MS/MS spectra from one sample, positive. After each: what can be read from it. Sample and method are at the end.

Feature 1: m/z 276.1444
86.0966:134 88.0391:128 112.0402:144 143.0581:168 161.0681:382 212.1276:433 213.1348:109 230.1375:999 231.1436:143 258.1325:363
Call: Precursor loses H2O to 258.1325, CH2O2 to 230.1375, CH2O2 + H2O to 212.1276. The ion is C12H22NO6+. tR 0.4 min.
Candidates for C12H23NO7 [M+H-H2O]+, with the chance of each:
CC(C)CC(NCC(=O)C(O)C(O)C(O)CO)C(=O)O (18%)
CC(C)CC(NC(C=O)C(O)C(O)C(O)CO)C(=O)O (16%)
other (66%)

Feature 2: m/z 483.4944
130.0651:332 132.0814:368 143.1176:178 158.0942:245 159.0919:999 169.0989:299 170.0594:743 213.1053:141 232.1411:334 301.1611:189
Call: Small ions: 159.0919 C10H11N2+, 143.1176 C7H15N2O+, 130.0651 C9H8N+. Formula: undetermined. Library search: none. tR 3.3 min.

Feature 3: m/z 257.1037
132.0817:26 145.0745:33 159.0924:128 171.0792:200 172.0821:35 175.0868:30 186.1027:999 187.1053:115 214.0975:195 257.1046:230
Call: Precursor loses HNCO to 214.0975. [M+H]+ of C13H12N4O2, probably Lumiflavin, Cc1cc2nc3c(O)nc(=O)nc-3n(C)c2cc1C. tR 3.6 min.
Candidates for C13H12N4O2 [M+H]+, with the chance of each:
Lumiflavin, Cc1cc2nc3c(O)nc(=O)nc-3n(C)c2cc1C (80%)
other (20%)

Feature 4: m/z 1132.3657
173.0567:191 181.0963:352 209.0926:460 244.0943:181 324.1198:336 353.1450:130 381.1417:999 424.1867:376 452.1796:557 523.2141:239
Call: Formula: undetermined. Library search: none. tR 3.8 min.

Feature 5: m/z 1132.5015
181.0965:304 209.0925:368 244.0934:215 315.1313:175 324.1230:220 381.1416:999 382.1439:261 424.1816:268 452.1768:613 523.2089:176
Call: Formula: undetermined. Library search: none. tR 3.8 min.

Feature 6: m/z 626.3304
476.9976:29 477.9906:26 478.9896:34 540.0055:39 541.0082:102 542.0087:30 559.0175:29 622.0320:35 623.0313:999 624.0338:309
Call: Ion formula probably C31H44N7O7+. Much of the strong signal is not assigned to this ion. tR 4.0 min.

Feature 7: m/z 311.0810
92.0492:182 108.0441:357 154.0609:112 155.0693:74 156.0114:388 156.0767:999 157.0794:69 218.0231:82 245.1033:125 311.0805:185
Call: [M+H]+ of C12H14N4O4S, probably Sulfadimethoxine, COc1cc(NS(=O)(=O)c2ccc(N)cc2)nc(OC)n1. Likely class: Benzene and substituted derivatives. tR 4.4 min.
Candidates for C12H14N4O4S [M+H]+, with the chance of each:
Sulfadimethoxine, COc1cc(NS(=O)(=O)c2ccc(N)cc2)nc(OC)n1 (79%)
sulphamoprine, COc1cc(OC)nc(NS(=O)(=O)c2ccc(N)cc2)n1 (9%)
Sulfadoxine, COc1ncnc(NS(=O)(=O)c2ccc(N)cc2)c1OC (5%)
other (7%)

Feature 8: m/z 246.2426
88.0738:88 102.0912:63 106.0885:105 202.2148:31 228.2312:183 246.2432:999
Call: Precursor loses H2O to 228.2312. The ion is C14H32NO2+. A better scan would help confirm this. tR 5.0 min.

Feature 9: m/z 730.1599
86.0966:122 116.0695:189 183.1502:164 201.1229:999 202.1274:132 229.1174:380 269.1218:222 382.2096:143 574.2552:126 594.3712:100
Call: Small ions: 86.0966 C5H12N+. Formula: undetermined. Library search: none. tR 5.8 min.

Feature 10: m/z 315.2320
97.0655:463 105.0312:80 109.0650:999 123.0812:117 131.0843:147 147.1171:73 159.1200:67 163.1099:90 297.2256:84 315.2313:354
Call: Ion formula probably C21H31O2+. The call may need more than this one scan. tR 6.7 min.

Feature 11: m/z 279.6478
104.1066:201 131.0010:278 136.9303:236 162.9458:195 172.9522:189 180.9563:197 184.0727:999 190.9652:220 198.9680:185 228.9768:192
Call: Formula: undetermined. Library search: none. tR 6.8 min.

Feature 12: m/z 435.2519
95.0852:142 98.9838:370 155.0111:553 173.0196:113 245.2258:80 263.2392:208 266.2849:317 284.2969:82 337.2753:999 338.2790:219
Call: Precursor loses H3PO4 to 337.2753. Ion formula probably C21H40O7P+. tR 7.2 min.

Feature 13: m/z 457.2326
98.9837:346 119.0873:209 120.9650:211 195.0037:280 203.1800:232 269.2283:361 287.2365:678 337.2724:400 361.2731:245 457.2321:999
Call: Tentatively the lipid LPA 18:2 (C21H39O7P, [M+Na]+). A better scan would help confirm this. tR 7.2 min.

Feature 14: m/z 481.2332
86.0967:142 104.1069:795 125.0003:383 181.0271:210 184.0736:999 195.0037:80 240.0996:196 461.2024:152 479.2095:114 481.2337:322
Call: Small ions: 104.1069 C5H14NO+, 86.0967 C5H12N+. Formula: undetermined. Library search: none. tR 7.2 min.

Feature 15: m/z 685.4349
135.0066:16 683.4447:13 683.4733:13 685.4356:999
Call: The ion is C42H63NaO4P+. Another ion of the same compound would help confirm this. tR 11.8 min.

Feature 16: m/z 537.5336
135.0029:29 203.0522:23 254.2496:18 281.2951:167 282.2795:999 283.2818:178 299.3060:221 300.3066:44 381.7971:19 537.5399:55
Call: [M+H]+ of C34H68N2O2; a weak lead is N-[2-(hexadecanoylamino)ethyl]hexadecanamide, CCCCCCCCCCCCCCCC(=O)NCCNC(=O)CCCCCCCCCCCCCCC or something close to it. Likely class: Fatty Acyls. tR 12.0 min.
Candidates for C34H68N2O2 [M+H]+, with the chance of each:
N-[2-(hexadecanoylamino)ethyl]hexadecanamide, CCCCCCCCCCCCCCCC(=O)NCCNC(=O)CCCCCCCCCCCCCCC (68%)
other (32%)

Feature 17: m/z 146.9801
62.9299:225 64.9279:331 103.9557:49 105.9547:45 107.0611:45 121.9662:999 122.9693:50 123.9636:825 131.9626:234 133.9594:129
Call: Reads as inorganic or metal-containing ion. tR 13.1 min.

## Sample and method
Source given for the study: food metagenome
MS platform: maXis
Preparation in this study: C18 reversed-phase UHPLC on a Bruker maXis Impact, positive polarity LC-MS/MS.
Run details: setting: food; method: maXis Impact C18 RP-UHPLC positive mode; material: egg white, raw
Title: GFOP CMI workshop test data
Keywords: CMI workshop
MassIVE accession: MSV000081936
